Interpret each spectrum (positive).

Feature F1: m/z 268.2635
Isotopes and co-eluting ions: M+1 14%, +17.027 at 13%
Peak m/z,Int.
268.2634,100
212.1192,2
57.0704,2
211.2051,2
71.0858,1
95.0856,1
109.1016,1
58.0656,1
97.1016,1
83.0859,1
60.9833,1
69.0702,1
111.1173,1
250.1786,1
Composition C17H34NO+; not identified further. Retention 7.4 min.
Fragment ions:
  268.2634: C17H34NO+ (precursor)
  111.1173: C8H15+ (C9H19NO lost)
  109.1016: C8H13+ (C9H21NO lost)
  97.1016: C7H13+ (C10H21NO lost)
  95.0856: C7H11+ (C10H23NO lost)
  83.0859: C6H11+ (C11H23NO lost)
  71.0858: C5H11+ (C12H23NO lost)
  69.0702: C5H9+ (C12H25NO lost)
  58.0656: C3H8N+
  57.0704: C4H9+

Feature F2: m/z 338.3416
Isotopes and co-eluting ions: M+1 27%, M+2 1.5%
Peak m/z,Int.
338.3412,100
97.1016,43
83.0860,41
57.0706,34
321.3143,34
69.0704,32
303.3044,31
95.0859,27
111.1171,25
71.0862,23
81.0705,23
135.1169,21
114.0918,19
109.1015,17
C22H44NO+; most likely C22H43NO as [M+H]+. No structure assigned. Class: Fatty Acyls. Retention 7.5 min.
Fragment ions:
  338.3412: C22H44NO+ (precursor)
  303.3044: C22H39+ (H2O + NH3 lost)
  135.1169: C10H15+
  114.0918: C6H12NO+
  111.1171: C8H15+
  109.1015: C8H13+
  97.1016: C7H13+
  95.0859: C7H11+
  83.0860: C6H11+
  81.0705: C6H9+
  71.0862: C5H11+
  69.0704: C5H9+
  57.0706: C4H9+

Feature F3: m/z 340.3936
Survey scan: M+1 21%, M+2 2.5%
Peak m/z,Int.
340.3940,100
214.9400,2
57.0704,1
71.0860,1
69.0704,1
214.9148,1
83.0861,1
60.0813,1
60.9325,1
Best ion formula, uncertain: C23H50N+. This scan alone may not settle the call. Retention 7.5 min.
Fragment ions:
  340.3940: C23H50N+ (precursor)
  83.0861: C6H11+
  71.0860: C5H11+
  69.0704: C5H9+
  60.0813: C3H10N+
  57.0704: C4H9+

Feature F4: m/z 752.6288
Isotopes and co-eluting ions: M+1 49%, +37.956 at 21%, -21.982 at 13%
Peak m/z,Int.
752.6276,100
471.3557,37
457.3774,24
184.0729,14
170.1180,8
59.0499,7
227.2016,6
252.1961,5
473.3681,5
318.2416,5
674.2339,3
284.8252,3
Small ions: 170.1180 C9H16NO2+, 59.0499 C3H7O+. Retention 7.5 min.

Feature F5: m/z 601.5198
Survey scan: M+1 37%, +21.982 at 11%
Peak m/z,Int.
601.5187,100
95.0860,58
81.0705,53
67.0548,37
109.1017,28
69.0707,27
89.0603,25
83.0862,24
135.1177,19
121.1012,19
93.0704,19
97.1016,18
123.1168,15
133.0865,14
C39H69O4+; most likely C39H70O5 as [M+H-H2O]+. No structure assigned. Retention 7.6 min.
Fragment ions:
  601.5187: C39H69O4+ (precursor)
  135.1177: C10H15+
  123.1168: C9H15+
  121.1012: C9H13+
  109.1017: C8H13+
  97.1016: C7H13+
  95.0860: C7H11+
  93.0704: C7H9+
  83.0862: C6H11+
  81.0705: C6H9+
  69.0707: C5H9+
  67.0548: C5H7+

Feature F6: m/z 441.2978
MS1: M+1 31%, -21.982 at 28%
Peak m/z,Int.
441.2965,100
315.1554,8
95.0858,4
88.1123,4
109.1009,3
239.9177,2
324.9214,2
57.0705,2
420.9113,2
C26H42NaO4+; most likely C26H42O4 as [M+Na]+. No structure assigned. Retention 7.6 min.

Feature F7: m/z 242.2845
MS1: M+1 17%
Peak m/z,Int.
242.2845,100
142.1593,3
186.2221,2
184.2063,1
Likely Tetrabutylammonium, CCCC[N+](CCCC)(CCCC)CCCC or a close isomer (C16H36N, [M]+). Class: Organonitrogen compounds. Retention 7.6 min.
Candidates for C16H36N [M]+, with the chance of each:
  48% Tetrabutylammonium, CCCC[N+](CCCC)(CCCC)CCCC
  52% something else
Fragment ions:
  242.2845: C16H36N+ (precursor)
  186.2221: C12H28N+ (C4H8 lost)
  184.2063: C12H26N+ (C4H10 lost)
  142.1593: C9H20N+ (C7H16 lost)

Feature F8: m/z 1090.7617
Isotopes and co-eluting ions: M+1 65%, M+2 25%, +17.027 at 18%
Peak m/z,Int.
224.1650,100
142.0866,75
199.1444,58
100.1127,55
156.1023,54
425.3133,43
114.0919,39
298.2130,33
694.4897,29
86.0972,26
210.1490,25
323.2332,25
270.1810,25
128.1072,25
C55H100N11O11+; most likely C55H99N11O11 as [M+H]+. No structure assigned. Retention 7.6 min.
Candidates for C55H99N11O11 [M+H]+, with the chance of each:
  17% CCC1NC(=O)CN(C)C(=O)C(C(C)C)N(C)C(=O)C(CC(C)C)N(C)C(=O)C(CC(C)C)N(C)C(=O)C(C)NC(=O)C(C)NC(=O)C(CC(C)C)N(C)C(=O)C(C(C)C)NC(=O)C(CC(C)C)N(C)C(=O)CN(C)C1=O
  83% something else
Fragment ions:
  323.2332: C18H31N2O3+
  298.2130: C15H28N3O3+
  224.1650: C13H22NO2+
  210.1490: C12H20NO2+
  199.1444: C10H19N2O2+
  156.1023: C8H14NO2+
  142.0866: C7H12NO2+
  128.1072: C7H14NO+
  114.0919: C6H12NO+
  100.1127: C6H14N+
  86.0972: C5H12N+

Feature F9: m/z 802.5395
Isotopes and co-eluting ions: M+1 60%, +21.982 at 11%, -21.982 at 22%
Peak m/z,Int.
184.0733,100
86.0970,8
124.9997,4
C46H77NO8P+; most likely C46H76NO8P as [M+H]+. No structure assigned. Class: Glycerophospholipids. Retention 7.7 min.
Fragment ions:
  184.0733: C5H15NO4P+
  86.0970: C5H12N+

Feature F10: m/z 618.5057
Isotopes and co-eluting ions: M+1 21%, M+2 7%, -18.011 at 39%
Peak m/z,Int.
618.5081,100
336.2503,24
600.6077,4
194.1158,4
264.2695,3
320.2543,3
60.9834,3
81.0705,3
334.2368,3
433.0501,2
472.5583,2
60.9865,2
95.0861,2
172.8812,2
Small ions: 95.0861 C7H11+, 81.0705 C6H9+. Retention 7.7 min.

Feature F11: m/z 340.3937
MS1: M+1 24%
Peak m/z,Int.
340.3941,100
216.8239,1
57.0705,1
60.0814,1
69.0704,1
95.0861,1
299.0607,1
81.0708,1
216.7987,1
Composition C23H50N+; not identified further. This scan alone may not settle the call. Retention 7.7 min.

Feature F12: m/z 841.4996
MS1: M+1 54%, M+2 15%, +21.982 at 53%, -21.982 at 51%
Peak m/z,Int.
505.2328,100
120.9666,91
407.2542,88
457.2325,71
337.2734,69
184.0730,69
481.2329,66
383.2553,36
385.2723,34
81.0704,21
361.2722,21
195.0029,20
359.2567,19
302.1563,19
Small ions: 81.0704 C6H9+. Retention 7.8 min.

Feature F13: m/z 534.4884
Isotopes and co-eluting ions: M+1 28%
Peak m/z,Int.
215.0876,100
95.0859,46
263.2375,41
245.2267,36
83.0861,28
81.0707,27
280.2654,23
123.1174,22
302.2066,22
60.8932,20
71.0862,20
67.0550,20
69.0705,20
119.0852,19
Small ions: 123.1174 C9H15+, 119.0852 C9H11+, 95.0859 C7H11+, 83.0861 C6H11+, 81.0707 C6H9+, 71.0862 C5H11+, 69.0705 C5H9+, 67.0550 C5H7+. Retention 7.8 min.

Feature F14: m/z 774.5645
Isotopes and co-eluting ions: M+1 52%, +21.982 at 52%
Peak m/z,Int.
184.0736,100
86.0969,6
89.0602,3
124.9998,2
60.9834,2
Likely the lipid PC 34:2;O (C42H80NO9P, [M+H]+). Retention 7.8 min.
Fragment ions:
  184.0736: C5H15NO4P+
  86.0969: C5H12N+

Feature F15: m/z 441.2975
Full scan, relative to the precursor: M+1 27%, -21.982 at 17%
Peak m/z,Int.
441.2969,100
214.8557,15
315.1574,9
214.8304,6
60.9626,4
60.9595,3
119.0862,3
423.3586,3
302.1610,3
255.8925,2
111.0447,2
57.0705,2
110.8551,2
Composition C26H42NaO4+; not identified further. This scan alone may not settle the call. Retention 7.8 min.

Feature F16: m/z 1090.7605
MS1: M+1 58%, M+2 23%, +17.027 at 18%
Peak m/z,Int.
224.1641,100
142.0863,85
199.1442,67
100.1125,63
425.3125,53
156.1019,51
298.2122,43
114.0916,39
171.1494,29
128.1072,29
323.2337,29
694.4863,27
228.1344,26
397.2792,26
C55H100N11O11+; most likely C55H99N11O11 as [M+H]+. No structure assigned. Retention 7.8 min.
Candidates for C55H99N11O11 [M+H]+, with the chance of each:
  17% CCC1NC(=O)CN(C)C(=O)C(C(C)C)N(C)C(=O)C(CC(C)C)N(C)C(=O)C(CC(C)C)N(C)C(=O)C(C)NC(=O)C(C)NC(=O)C(CC(C)C)N(C)C(=O)C(C(C)C)NC(=O)C(CC(C)C)N(C)C(=O)CN(C)C1=O
  83% something else
Fragment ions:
  323.2337: C18H31N2O3+
  298.2122: C13H26N6O2+•
  228.1344: C10H18N3O3+
  224.1641: C11H20N4O+•
  199.1442: C10H19N2O2+
  171.1494: C9H19N2O+
  156.1019: C8H14NO2+
  142.0863: C7H12NO2+
  128.1072: C7H14NO+
  114.0916: C6H12NO+
  100.1125: C6H14N+

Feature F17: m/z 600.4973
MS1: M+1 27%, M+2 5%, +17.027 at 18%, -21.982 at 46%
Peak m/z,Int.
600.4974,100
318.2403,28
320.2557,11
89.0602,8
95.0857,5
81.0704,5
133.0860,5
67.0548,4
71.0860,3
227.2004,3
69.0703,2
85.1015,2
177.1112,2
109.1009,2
Small ions: 109.1009 C8H13+, 95.0857 C7H11+, 89.0602 C4H9O2+, 85.1015 C6H13+, 81.0704 C6H9+, 71.0860 C5H11+, 69.0703 C5H9+, 67.0548 C5H7+. Commonly read as 89.0602 (polyethylene glycol unit), though other structures fit. Retention 7.8 min.

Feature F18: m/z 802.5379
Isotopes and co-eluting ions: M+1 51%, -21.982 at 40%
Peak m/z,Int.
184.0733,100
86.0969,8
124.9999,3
C46H77NO8P+; most likely C46H76NO8P as [M+H]+. No structure assigned. Class: Glycerophospholipids. Retention 7.9 min.
Fragment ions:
  184.0733: C5H15NO4P+
  86.0969: C5H12N+

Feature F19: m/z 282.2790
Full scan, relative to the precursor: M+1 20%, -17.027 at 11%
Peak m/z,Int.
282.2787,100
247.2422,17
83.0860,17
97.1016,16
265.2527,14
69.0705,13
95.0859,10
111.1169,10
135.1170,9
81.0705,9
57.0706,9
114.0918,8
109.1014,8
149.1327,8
A weak lead: FA 18:1 amide, C18H35NO, [M+H]+. Retention 7.9 min.
Fragment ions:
  282.2787: C18H36NO+ (precursor)
  265.2527: C18H33O+ (NH3 lost)
  247.2422: C18H31+ (H2O + NH3 lost)
  149.1327: C11H17+ (C7H19NO lost)
  135.1170: C10H15+ (C8H21NO lost)
  114.0918: C6H12NO+ (C12H24 lost)
  111.1169: C8H15+ (C10H21NO lost)
  109.1014: C8H13+ (C10H23NO lost)
  97.1016: C7H13+ (C11H23NO lost)
  95.0859: C7H11+ (C11H25NO lost)
  83.0860: C6H11+ (C12H25NO lost)
  81.0705: C6H9+
  69.0705: C5H9+
  57.0706: C4H9+

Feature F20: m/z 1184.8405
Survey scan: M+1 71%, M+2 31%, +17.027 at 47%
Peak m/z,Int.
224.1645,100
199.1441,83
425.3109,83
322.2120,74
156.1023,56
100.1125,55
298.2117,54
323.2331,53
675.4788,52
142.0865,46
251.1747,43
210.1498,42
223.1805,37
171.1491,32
Tentatively CC=CCC(C)C=C1C(=O)NC(CC)C(=O)N(C)CC(=O)N(C)C(CC(C)C)C(=O)NC(C(C)C)C(=O)N(C)C(CC(C)C)C(=O)NC(C)C(=O)NC(C)C(=O)N(C)C(CC(C)C)C(=O)N(C)C(CC(C)C)C(=O)N(C)C(C(C)C)C(=O)N1C or a related isomer (C62H109N11O11, [M+H]+). Retention 7.9 min.
Candidates, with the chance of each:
  21% CC=CCC(C)C=C1C(=O)NC(CC)C(=O)N(C)CC(=O)N(C)C(CC(C)C)C(=O)NC(C(C)C)C(=O)N(C)C(CC(C)C)C(=O)NC(C)C(=O)NC(C)C(=O)N(C)C(CC(C)C)C(=O)N(C)C(CC(C)C)C(=O)N(C)C(C(C)C)C(=O)N1C as [M+H]+
  5% CC=CCC(C)C1CC(C)C2C(=O)N(C)C1C(=O)NC(CC)C(=O)N(C)CC(=O)N(C)C(CC(C)C)C(=O)NC(C(C)C)C(=O)N(C)C(CC(C)C)C(=O)NC(C)C(=O)NC(C)C(=O)N(C)C(CC(C)C)C(=O)N(C)C(CC(C)C)C(=O)N2C as [M+H]+
  3% Isocyclosporin A, CC=CCC(C)C1OC(=O)C(C(C)C)N(C)C(=O)C(CC(C)C)N(C)C(=O)C(CC(C)C)N(C)C(=O)C(C)NC(=O)C(C)NC(=O)C(CC(C)C)N(C)C(=O)C(C(C)C)NC(=O)C(CC(C)C)N(C)C(=O)CN(C)C(=O)C(CC)NC(=O)C1NC as [M+H-H2O]+
  71% something else
Fragment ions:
  323.2331: C18H31N2O3+
  298.2117: C11H24N9O+
  224.1645: C13H22NO2+
  223.1805: C13H23N2O+
  210.1498: C12H20NO2+
  199.1441: C10H19N2O2+
  171.1491: C9H19N2O+
  156.1023: C8H14NO2+
  142.0865: C7H12NO2+
  100.1125: C6H14N+

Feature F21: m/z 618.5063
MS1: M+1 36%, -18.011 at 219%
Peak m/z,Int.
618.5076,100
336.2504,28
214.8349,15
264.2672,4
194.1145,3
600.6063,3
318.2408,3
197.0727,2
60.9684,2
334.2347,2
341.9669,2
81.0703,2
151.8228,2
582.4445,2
Small ions: 81.0703 C6H9+. Retention 7.9 min.

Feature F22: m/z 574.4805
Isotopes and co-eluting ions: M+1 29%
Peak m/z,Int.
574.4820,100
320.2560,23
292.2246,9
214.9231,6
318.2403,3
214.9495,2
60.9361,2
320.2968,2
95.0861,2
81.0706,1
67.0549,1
Small ions: 95.0861 C7H11+, 81.0706 C6H9+. Candidate ion formulas, none certain: C34H65NNaO4+ (74% of fragment height). Retention 7.9 min.

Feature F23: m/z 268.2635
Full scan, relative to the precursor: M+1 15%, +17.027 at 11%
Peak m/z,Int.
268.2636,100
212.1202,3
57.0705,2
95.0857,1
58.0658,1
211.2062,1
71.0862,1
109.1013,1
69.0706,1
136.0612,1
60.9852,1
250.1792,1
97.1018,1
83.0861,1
Composition C17H34NO+; not identified further. Retention 7.9 min.
Fragment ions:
  268.2636: C17H34NO+ (precursor)
  211.2062: C14H27O+ (C3H7N lost)
  109.1013: C8H13+ (C9H21NO lost)
  97.1018: C7H13+ (C10H21NO lost)
  95.0857: C7H11+ (C10H23NO lost)
  83.0861: C6H11+ (C11H23NO lost)
  71.0862: C5H11+ (C12H23NO lost)
  69.0706: C5H9+ (C12H25NO lost)
  58.0658: C3H8N+
  57.0705: C4H9+

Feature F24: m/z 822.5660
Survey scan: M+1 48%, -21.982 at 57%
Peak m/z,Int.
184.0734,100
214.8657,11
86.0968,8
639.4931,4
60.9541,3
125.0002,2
C46H81NO9P+; most likely C46H80NO9P as [M+H]+. No structure assigned. Class: Glycerophospholipids. Retention 8.0 min.
Fragment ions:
  184.0734: C5H15NO4P+
  86.0968: C5H12N+

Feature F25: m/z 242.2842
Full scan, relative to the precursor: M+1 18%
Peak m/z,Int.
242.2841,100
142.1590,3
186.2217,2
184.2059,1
Likely Tetrabutylammonium, CCCC[N+](CCCC)(CCCC)CCCC or a close isomer (C16H36N, [M]+). Retention 8.0 min.
Candidates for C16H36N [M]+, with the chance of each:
  48% Tetrabutylammonium, CCCC[N+](CCCC)(CCCC)CCCC
  52% something else
Fragment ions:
  242.2841: C16H36N+ (precursor)
  186.2217: C12H28N+ (C4H8 lost)
  184.2059: C12H26N+ (C4H10 lost)
  142.1590: C9H20N+ (C7H16 lost)

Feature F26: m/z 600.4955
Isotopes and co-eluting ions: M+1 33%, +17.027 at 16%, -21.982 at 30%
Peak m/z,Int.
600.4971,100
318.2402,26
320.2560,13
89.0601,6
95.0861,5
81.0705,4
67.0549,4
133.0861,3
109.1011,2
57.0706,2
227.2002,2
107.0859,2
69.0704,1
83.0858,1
Small ions: 109.1011 C8H13+, 107.0859 C8H11+, 95.0861 C7H11+, 89.0601 C4H9O2+, 81.0705 C6H9+, 67.0549 C5H7+, 57.0706 C4H9+. Commonly read as 89.0601 (polyethylene glycol unit), though other structures fit. Retention 8.1 min.

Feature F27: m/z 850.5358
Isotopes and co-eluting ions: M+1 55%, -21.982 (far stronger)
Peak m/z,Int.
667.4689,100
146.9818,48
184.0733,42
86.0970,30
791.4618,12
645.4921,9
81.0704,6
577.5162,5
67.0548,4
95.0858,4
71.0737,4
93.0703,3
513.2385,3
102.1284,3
C48H78NNaO8P+; most likely C48H78NO8P as [M+Na]+. No structure assigned. Class: Glycerophospholipids. Retention 8.1 min.
Fragment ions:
  791.4618: C45H69NaO8P+ (C3H9N lost)
  577.5162: C35H70NaO4+
  146.9818: C2H5NaO4P+
  86.0970: C5H12N+
  81.0704: C6H9+
  67.0548: C5H7+

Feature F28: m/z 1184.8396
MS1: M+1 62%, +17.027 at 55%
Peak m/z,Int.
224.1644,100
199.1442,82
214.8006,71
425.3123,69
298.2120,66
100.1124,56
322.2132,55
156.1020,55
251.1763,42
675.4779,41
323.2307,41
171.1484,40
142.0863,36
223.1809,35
Tentatively CC=CCC(C)C=C1C(=O)NC(CC)C(=O)N(C)CC(=O)N(C)C(CC(C)C)C(=O)NC(C(C)C)C(=O)N(C)C(CC(C)C)C(=O)NC(C)C(=O)NC(C)C(=O)N(C)C(CC(C)C)C(=O)N(C)C(CC(C)C)C(=O)N(C)C(C(C)C)C(=O)N1C or a related isomer (C62H109N11O11, [M+H]+). Retention 8.1 min.
Candidates, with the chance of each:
  21% CC=CCC(C)C=C1C(=O)NC(CC)C(=O)N(C)CC(=O)N(C)C(CC(C)C)C(=O)NC(C(C)C)C(=O)N(C)C(CC(C)C)C(=O)NC(C)C(=O)NC(C)C(=O)N(C)C(CC(C)C)C(=O)N(C)C(CC(C)C)C(=O)N(C)C(C(C)C)C(=O)N1C as [M+H]+
  5% CC=CCC(C)C1CC(C)C2C(=O)N(C)C1C(=O)NC(CC)C(=O)N(C)CC(=O)N(C)C(CC(C)C)C(=O)NC(C(C)C)C(=O)N(C)C(CC(C)C)C(=O)NC(C)C(=O)NC(C)C(=O)N(C)C(CC(C)C)C(=O)N(C)C(CC(C)C)C(=O)N2C as [M+H]+
  3% Isocyclosporin A, CC=CCC(C)C1OC(=O)C(C(C)C)N(C)C(=O)C(CC(C)C)N(C)C(=O)C(CC(C)C)N(C)C(=O)C(C)NC(=O)C(C)NC(=O)C(CC(C)C)N(C)C(=O)C(C(C)C)NC(=O)C(CC(C)C)N(C)C(=O)CN(C)C(=O)C(CC)NC(=O)C1NC as [M+H-H2O]+
  71% something else
Fragment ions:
  322.2132: C17H28N3O3+
  251.1763: C14H23N2O2+
  224.1644: C13H22NO2+
  223.1809: C13H23N2O+
  199.1442: C10H19N2O2+
  156.1020: C8H14NO2+
  142.0863: C7H12NO2+
  100.1124: C6H14N+

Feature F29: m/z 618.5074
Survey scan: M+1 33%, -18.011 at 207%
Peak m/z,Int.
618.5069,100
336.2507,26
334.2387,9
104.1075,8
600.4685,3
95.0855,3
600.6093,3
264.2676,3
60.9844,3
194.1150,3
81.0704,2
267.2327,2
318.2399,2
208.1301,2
Small ions: 104.1075 C5H14NO+, 95.0855 C7H11+, 81.0704 C6H9+. Commonly read as 104.1075 (choline), though other structures fit. Retention 8.1 min.

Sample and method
Organism or sample type: Mus musculus
MS platform: Thermo Q Exactive HF-X Orbitrap
Method: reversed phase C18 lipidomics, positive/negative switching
Extract: water/methanol/MTBE liquid-liquid partition
Genotype: wild type
Material: liver
Strain: C57BL/6J
Sample metadata: chromatography: Reversed phase; Acquity BEH C18 (100 x 2.1mm, 1.7um)
Project: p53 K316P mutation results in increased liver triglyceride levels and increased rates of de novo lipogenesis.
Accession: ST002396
